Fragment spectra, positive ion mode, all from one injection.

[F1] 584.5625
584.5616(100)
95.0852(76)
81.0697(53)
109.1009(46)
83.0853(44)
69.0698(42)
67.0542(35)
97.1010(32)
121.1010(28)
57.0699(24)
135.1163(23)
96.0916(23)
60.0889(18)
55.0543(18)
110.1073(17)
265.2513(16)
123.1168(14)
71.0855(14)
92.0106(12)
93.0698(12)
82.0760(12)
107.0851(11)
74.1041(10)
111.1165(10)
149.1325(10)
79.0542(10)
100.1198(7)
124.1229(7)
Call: Candidate ion formulas, none certain: C36H74NO4+, score 0.43. Fragments with one fitting formula: 121.1010 C9H13+, 109.1009 C8H13+, 97.1010 C7H13+, 95.0852 C7H11+, 83.0853 C6H11+, 81.0697 C6H9+, 69.0698 C5H9+, 67.0542 C5H7+. Observed at 1561 s. CE 30.

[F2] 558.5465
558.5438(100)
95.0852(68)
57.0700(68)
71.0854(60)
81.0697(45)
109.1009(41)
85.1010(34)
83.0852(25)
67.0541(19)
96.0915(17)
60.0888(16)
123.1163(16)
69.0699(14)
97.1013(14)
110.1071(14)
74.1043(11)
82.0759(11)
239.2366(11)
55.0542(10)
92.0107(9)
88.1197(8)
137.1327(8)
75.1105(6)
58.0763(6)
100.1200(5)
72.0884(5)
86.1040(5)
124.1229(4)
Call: Candidate ion formulas, none certain: C34H72NO4+, score 0.45. Fragments with one fitting formula: 109.1009 C8H13+, 95.0852 C7H11+, 85.1010 C6H13+, 83.0852 C6H11+, 81.0697 C6H9+, 71.0854 C5H11+, 67.0541 C5H7+, 57.0700 C4H9+. Observed at 1565 s. CE 30.

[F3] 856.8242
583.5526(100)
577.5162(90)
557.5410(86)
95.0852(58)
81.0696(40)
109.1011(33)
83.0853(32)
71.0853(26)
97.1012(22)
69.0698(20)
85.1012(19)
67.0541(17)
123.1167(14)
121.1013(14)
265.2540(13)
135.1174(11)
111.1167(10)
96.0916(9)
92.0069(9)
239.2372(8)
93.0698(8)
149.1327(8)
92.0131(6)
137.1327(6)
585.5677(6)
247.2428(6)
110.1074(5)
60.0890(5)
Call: Fragments with one fitting formula: 109.1011 C8H13+, 97.1012 C7H13+, 95.0852 C7H11+, 85.1012 C6H13+, 83.0853 C6H11+, 81.0696 C6H9+, 71.0853 C5H11+, 69.0698 C5H9+. Observed at 1562 s. CE 30.

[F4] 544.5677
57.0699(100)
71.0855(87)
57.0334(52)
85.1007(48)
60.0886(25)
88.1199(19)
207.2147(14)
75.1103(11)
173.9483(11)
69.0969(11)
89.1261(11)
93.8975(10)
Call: Fragments with one fitting formula: 85.1007 C6H13+, 71.0855 C5H11+, 57.0699 C4H9+, 57.0334 C3H5O+. Observed at 1564 s. CE 30.

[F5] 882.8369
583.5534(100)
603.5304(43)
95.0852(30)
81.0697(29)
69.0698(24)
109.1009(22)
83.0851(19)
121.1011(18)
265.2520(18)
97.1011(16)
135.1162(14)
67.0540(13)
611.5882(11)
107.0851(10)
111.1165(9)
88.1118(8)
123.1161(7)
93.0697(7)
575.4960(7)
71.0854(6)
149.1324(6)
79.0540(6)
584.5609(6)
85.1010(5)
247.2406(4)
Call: Fragments with one fitting formula: 135.1162 C10H15+, 121.1011 C9H13+, 109.1009 C8H13+, 97.1011 C7H13+, 95.0852 C7H11+, 83.0851 C6H11+, 81.0697 C6H9+, 69.0698 C5H9+. Observed at 1562 s. CE 30.

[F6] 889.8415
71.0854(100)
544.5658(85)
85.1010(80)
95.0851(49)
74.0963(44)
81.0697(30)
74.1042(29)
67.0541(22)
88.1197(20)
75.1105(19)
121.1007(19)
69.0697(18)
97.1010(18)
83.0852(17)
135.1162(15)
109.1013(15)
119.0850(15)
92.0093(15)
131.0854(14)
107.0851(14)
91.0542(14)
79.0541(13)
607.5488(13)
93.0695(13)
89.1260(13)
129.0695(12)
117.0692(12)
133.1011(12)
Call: Fragments with one fitting formula: 121.1007 C9H13+, 95.0851 C7H11+, 85.1010 C6H13+, 81.0697 C6H9+, 74.0963 C4H12N+, 71.0854 C5H11+, 69.0697 C5H9+, 67.0541 C5H7+. Observed at 1563 s. CE 30.

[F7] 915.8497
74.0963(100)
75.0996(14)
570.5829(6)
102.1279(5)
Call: Fragments with one fitting formula: 102.1279 C6H16N+, 74.0963 C4H12N+. The spectrum may be mixed. Observed at 1560 s. CE 30.

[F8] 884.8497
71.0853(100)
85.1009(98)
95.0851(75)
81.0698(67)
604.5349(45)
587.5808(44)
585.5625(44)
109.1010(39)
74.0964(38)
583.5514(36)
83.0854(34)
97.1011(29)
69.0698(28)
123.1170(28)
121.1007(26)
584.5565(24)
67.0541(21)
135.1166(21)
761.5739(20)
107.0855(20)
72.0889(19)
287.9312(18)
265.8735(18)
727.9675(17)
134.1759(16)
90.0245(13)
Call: Fragments with one fitting formula: 109.1010 C8H13+, 97.1011 C7H13+, 95.0851 C7H11+, 85.1009 C6H13+, 83.0854 C6H11+, 81.0698 C6H9+, 74.0964 C4H12N+, 71.0853 C5H11+. The spectrum may be mixed. Observed at 1578 s. CE 30.

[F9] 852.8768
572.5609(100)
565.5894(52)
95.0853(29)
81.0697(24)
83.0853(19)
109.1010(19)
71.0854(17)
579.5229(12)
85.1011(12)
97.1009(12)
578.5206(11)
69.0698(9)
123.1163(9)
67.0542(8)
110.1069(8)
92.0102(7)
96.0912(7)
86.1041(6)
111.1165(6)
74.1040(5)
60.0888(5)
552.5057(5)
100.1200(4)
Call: Fragments with one fitting formula: 109.1010 C8H13+, 97.1009 C7H13+, 95.0853 C7H11+, 85.1011 C6H13+, 83.0853 C6H11+, 81.0697 C6H9+, 71.0854 C5H11+, 69.0698 C5H9+. Observed at 1565 s. CE 30.

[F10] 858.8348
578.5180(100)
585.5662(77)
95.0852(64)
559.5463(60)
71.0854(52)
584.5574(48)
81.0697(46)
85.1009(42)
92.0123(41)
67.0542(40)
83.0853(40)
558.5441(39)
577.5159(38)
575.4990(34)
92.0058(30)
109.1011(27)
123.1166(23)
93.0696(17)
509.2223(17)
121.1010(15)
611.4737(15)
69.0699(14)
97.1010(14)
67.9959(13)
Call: Fragments with one fitting formula: 123.1166 C9H15+, 109.1011 C8H13+, 95.0852 C7H11+, 85.1009 C6H13+, 83.0853 C6H11+, 81.0697 C6H9+, 71.0854 C5H11+, 67.0542 C5H7+. Observed at 1584 s. CE 30.

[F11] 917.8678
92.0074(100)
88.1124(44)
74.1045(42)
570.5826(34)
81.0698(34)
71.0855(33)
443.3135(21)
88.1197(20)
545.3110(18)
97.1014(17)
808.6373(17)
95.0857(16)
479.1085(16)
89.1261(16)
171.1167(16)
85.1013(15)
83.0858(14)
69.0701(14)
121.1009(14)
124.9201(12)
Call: Fragments with one fitting formula: 171.1167 C13H15+, 97.1014 C7H13+, 95.0857 C7H11+, 88.1124 C5H14N+, 85.1013 C6H13+, 83.0858 C6H11+, 81.0698 C6H9+, 71.0855 C5H11+. Observed at 1578 s. CE 30.

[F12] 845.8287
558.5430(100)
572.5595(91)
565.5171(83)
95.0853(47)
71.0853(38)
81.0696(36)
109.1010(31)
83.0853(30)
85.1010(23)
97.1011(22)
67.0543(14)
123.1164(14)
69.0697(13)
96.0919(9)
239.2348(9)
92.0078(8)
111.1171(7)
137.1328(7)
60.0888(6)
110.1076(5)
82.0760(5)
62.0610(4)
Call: Fragments with one fitting formula: 109.1010 C8H13+, 97.1011 C7H13+, 95.0853 C7H11+, 85.1010 C6H13+, 83.0853 C6H11+, 81.0696 C6H9+, 71.0853 C5H11+, 67.0543 C5H7+. Observed at 1581 s. CE 30.

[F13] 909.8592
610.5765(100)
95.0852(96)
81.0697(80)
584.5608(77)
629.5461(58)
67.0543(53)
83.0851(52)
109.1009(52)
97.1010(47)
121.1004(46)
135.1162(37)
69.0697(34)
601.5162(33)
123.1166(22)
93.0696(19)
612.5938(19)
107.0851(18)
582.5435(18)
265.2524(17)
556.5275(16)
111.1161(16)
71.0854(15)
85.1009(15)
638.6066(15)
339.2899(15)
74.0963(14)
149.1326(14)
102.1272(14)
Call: Fragments with one fitting formula: 135.1162 C10H15+, 121.1004 C9H13+, 109.1009 C8H13+, 97.1010 C7H13+, 95.0852 C7H11+, 83.0851 C6H11+, 81.0697 C6H9+, 67.0543 C5H7+. Observed at 1565 s. CE 30.

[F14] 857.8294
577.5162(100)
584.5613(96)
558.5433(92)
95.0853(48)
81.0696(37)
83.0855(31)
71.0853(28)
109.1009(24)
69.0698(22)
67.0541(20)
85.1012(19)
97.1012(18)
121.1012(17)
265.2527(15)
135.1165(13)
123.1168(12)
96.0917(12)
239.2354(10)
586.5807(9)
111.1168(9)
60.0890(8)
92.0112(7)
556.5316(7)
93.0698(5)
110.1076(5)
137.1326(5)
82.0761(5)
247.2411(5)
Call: Fragments with one fitting formula: 109.1009 C8H13+, 95.0853 C7H11+, 85.1012 C6H13+, 83.0855 C6H11+, 81.0696 C6H9+, 71.0853 C5H11+, 69.0698 C5H9+, 67.0541 C5H7+. Observed at 1563 s. CE 30.

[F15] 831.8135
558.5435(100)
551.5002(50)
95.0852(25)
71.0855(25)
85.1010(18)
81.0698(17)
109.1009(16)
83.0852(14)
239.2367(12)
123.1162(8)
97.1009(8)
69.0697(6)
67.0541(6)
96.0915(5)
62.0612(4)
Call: Fragments with one fitting formula: 123.1162 C9H15+, 109.1009 C8H13+, 97.1009 C7H13+, 95.0852 C7H11+, 85.1010 C6H13+, 83.0852 C6H11+, 81.0698 C6H9+, 71.0855 C5H11+. Observed at 1564 s. CE 30.

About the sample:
Organism or sample type: Mus musculus
Mass spectrometer: Thermo Q Exactive Orbitrap
Preparation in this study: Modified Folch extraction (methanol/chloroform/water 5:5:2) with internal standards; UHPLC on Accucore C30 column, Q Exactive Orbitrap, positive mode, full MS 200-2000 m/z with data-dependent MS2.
Run details: strain: 3T3-L1; time: 96 h; material: differentiated adipocytes (cultured cells); genotype: Bckdha knockout; treatment: iso-FA 16:0[D7] tracer; cobalamin: 500 nM; dose: 100 uM
Data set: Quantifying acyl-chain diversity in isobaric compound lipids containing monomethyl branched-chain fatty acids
